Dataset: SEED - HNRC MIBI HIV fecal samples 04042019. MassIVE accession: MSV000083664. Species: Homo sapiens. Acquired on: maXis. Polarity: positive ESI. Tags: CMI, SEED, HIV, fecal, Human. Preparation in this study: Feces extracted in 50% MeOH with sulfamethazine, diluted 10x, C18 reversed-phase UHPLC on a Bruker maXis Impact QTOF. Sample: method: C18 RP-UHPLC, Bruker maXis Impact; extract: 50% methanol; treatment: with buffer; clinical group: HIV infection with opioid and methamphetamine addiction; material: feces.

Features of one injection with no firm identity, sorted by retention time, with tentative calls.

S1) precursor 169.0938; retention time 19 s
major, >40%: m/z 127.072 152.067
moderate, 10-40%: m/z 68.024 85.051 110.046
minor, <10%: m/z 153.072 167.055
Tentatively 2-(4,6-diamino-1,3,5-triazin-2-yl)guanidine, NC(N)=Nc1nc(N)nc(N)n1 (C4H8N8, [M+H]+). Confidence 0.67.
Chance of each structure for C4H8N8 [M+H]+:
- 2-(4,6-diamino-1,3,5-triazin-2-yl)guanidine, NC(N)=Nc1nc(N)nc(N)n1 (0.67)
- none of these (0.33)

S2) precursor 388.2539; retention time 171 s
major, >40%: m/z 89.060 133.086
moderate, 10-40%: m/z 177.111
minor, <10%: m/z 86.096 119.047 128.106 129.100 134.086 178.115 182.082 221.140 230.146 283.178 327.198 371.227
Likely Octaethylene glycol, OCCOCCOCCOCCOCCOCCOCCOCCO (C16H34O9, [M+NH4]+). Class: Organooxygen compounds. Confidence 0.88.
Chance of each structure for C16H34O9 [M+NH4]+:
- Octaethylene glycol, OCCOCCOCCOCCOCCOCCOCCOCCO (0.88)
- none of these (0.12)
Fragment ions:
- 371.227 = C16H35O9+ (loss of NH3)
- 177.111 = C8H17O4+
- 133.086 = C6H13O3+
- 89.060 = C4H9O2+

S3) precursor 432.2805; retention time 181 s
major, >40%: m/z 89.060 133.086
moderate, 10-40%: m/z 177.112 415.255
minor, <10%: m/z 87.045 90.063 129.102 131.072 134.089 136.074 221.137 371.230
Likely Nonaethylene glycol, OCCOCCOCCOCCOCCOCCOCCOCCOCCO (C18H38O10, [M+NH4]+). Class: Organooxygen compounds. Confidence 0.87.
Chance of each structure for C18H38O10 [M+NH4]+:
- Nonaethylene glycol, OCCOCCOCCOCCOCCOCCOCCOCCOCCO (0.87)
- none of these (0.13)
Fragment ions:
- 221.137 = C10H21O5+
- 177.112 = C8H17O4+
- 133.086 = C6H13O3+
- 89.060 = C4H9O2+

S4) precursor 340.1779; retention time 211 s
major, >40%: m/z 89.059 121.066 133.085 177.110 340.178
Best ion formula, uncertain: C14H30NO6S+. This scan alone may not settle the call. Confidence 0.74.
Fragment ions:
- 340.178 = precursor
- 133.085 = C6H13O3+
- 89.059 = C4H9O2+

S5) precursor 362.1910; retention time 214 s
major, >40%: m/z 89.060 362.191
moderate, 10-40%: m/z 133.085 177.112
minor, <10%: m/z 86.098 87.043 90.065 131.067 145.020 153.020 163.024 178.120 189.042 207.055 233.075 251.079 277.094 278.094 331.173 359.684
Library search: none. No formula scored well. Small ions: 89.060 C4H9O2+, 87.043 C4H7O2+. Possible markers: 89.060 (polyethylene glycol unit).

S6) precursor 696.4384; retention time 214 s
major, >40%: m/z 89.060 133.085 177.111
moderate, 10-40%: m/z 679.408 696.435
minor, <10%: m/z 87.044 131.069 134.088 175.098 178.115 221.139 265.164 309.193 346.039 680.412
Likely HO-PEG15-OH, OCCOCCOCCOCCOCCOCCOCCOCCOCCOCCOCCOCCOCCOCCOCCO (C30H62O16, [M+NH4]+). Class: Organooxygen compounds. Confidence 0.75.
Chance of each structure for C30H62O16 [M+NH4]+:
- HO-PEG15-OH, OCCOCCOCCOCCOCCOCCOCCOCCOCCOCCOCCOCCOCCOCCOCCO (0.75)
- none of these (0.25)
Fragment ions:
- 696.435 = precursor
- 679.408 = C30H63O16+ (loss of NH3)
- 221.139 = C10H21O5+
- 177.111 = C8H17O4+
- 133.085 = C6H13O3+
- 131.069 = C6H11O3+
- 89.060 = C4H9O2+
- 87.044 = C4H7O2+

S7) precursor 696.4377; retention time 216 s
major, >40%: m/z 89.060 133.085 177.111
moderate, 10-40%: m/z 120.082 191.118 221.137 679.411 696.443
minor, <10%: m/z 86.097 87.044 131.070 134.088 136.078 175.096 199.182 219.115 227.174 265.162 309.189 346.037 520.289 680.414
Likely HO-PEG15-OH, OCCOCCOCCOCCOCCOCCOCCOCCOCCOCCOCCOCCOCCOCCOCCO (C30H62O16, [M+NH4]+). Class: Organooxygen compounds. Confidence 0.73.
Chance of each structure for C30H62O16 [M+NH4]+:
- HO-PEG15-OH, OCCOCCOCCOCCOCCOCCOCCOCCOCCOCCOCCOCCOCCOCCOCCO (0.73)
- none of these (0.27)
Fragment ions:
- 696.443 = precursor
- 679.411 = C30H63O16+ (loss of NH3)
- 221.137 = C10H21O5+
- 219.115 = C17H15+
- 177.111 = C8H17O4+
- 175.096 = C8H15O4+
- 133.085 = C6H13O3+
- 131.070 = C6H11O3+
- 89.060 = C4H9O2+
- 87.044 = C4H7O2+

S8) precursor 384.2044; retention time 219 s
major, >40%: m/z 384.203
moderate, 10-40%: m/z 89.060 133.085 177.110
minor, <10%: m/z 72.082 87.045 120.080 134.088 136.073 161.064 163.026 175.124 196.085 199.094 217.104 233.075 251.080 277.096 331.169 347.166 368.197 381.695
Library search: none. No formula scored well. Small ions: 133.085 C6H13O3+, 120.080 C8H10N+, 89.060 C4H9O2+. Possible markers: 133.085 (polyethylene glycol unit), 89.060 (polyethylene glycol unit).

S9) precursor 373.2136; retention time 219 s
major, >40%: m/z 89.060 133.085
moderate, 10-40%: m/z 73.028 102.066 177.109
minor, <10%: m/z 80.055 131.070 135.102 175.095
Probably not a sample metabolite as such: magnesium adduct ion, MgC17H35NO4S+. Confidence 0.54.

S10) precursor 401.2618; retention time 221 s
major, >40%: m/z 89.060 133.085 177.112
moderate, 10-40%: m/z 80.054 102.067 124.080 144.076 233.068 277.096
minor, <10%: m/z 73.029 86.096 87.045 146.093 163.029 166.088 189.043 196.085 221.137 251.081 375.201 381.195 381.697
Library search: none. No formula scored well. Small ions: 144.076 C5H10N3O2+, 89.060 C4H9O2+, 73.029 C3H5O2+. Possible markers: 89.060 (polyethylene glycol unit).

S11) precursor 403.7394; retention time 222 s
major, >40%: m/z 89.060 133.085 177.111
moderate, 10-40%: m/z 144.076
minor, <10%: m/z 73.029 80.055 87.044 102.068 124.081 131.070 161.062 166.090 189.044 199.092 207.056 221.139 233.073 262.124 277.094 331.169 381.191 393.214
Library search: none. No formula scored well. Small ions: 144.076 C5H10N3O2+, 131.070 C6H11O3+, 89.060 C4H9O2+, 87.044 C4H7O2+. Possible markers: 89.060 (polyethylene glycol unit).

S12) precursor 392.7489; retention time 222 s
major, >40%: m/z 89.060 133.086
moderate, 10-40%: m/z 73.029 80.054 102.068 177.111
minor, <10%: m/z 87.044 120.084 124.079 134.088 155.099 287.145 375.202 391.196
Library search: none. No formula scored well. Small ions: 133.086 C6H13O3+, 89.060 C4H9O2+, 87.044 C4H7O2+, 73.029 C3H5O2+. Possible markers: 133.086 (polyethylene glycol unit), 89.060 (polyethylene glycol unit).

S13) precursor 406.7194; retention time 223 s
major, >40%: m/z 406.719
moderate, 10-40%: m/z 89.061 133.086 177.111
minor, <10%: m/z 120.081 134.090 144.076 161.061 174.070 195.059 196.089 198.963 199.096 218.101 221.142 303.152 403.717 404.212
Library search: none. No formula scored well. Small ions: 144.076 C5H10N3O2+, 133.086 C6H13O3+, 120.081 C8H10N+. Possible markers: 133.086 (polyethylene glycol unit), 120.081 (phenylalanine immonium).

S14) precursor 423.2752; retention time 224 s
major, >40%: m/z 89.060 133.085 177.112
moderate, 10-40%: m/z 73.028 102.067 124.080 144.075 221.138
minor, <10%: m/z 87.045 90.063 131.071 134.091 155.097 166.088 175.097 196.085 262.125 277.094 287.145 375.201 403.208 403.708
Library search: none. Candidate ion formulas, none certain: C24H39O6+ (score 0.21, explains 58%). Small ions: 89.060 C4H9O2+, 87.045 C4H7O2+, 73.028 C3H5O2+. Possible markers: 89.060 (polyethylene glycol unit).

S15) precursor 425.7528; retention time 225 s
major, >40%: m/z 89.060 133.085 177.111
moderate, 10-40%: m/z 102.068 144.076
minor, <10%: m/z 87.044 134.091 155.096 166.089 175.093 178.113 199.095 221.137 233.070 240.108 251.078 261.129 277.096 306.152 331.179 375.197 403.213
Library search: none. No formula scored well. Small ions: 144.076 C5H10N3O2+, 89.060 C4H9O2+, 87.044 C4H7O2+. Possible markers: 89.060 (polyethylene glycol unit).

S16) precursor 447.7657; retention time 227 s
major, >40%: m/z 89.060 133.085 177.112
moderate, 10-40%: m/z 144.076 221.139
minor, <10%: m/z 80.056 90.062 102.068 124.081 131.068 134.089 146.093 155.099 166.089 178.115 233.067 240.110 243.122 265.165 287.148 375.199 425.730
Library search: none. No formula scored well. Small ions: 133.085 C6H13O3+, 89.060 C4H9O2+. Possible markers: 133.085 (polyethylene glycol unit), 89.060 (polyethylene glycol unit).

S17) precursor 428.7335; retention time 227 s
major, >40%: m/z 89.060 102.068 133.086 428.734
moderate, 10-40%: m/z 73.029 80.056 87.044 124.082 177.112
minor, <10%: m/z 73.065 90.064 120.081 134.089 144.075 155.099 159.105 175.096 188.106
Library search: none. No formula scored well. Small ions: 133.086 C6H13O3+, 89.060 C4H9O2+, 87.044 C4H7O2+, 73.065 C4H9O+. Possible markers: 133.086 (polyethylene glycol unit), 89.060 (polyethylene glycol unit).

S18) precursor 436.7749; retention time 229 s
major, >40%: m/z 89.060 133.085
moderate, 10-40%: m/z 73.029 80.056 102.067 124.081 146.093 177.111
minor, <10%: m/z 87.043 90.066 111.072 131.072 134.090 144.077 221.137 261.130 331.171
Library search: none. No formula scored well. Small ions: 133.085 C6H13O3+, 89.060 C4H9O2+, 73.029 C3H5O2+. Possible markers: 133.085 (polyethylene glycol unit), 89.060 (polyethylene glycol unit).

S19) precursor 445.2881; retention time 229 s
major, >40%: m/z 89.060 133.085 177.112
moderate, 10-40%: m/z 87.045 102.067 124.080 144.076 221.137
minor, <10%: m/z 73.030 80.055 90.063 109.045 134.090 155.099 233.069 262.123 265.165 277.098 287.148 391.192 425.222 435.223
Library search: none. No formula scored well. Small ions: 144.076 C5H10N3O2+, 89.060 C4H9O2+. Possible markers: 89.060 (polyethylene glycol unit).

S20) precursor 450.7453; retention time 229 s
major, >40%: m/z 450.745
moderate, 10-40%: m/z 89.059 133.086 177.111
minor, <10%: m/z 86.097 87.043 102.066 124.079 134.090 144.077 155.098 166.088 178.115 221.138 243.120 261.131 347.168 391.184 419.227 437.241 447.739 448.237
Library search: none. No formula scored well. Small ions: 133.086 C6H13O3+, 102.066 C3H8N3O+, 89.059 C4H9O2+. Possible markers: 133.086 (polyethylene glycol unit), 89.059 (polyethylene glycol unit).

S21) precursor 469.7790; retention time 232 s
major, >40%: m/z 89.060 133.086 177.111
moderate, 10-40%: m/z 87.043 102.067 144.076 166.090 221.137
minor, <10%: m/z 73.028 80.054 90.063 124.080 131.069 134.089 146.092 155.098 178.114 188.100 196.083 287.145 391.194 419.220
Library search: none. No formula scored well. Small ions: 133.086 C6H13O3+, 89.060 C4H9O2+, 73.028 C3H5O2+. Possible markers: 133.086 (polyethylene glycol unit), 89.060 (polyethylene glycol unit).

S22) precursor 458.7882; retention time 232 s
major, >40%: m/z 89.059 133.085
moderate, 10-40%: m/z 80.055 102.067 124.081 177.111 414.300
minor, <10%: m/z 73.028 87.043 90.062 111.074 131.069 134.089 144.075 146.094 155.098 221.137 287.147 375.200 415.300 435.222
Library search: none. No formula scored well. Small ions: 89.059 C4H9O2+, 73.028 C3H5O2+. Possible markers: 89.059 (polyethylene glycol unit).
